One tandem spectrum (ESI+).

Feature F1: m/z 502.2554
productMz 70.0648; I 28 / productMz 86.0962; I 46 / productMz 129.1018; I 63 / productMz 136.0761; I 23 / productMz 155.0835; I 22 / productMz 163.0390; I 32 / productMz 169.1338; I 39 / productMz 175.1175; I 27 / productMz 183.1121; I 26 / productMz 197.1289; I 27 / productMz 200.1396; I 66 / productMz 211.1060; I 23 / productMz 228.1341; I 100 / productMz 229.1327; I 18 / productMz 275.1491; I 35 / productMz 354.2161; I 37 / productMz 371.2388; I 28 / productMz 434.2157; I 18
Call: Small ions: 86.0962 C5H12N+, 70.0648 C4H8N+. Eluted at 2.5 min.

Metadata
Species: Solanum tuberosum
Acquired on: maXis
Preparation in this study: C18 reversed-phase UHPLC on a Bruker maXis Impact, positive polarity, LC-MS and LC-MS/MS.
Study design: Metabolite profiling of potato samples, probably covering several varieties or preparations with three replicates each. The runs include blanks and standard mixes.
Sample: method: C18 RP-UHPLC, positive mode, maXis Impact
Dataset: Food potato 2018
Tags: Food, potato
MassIVE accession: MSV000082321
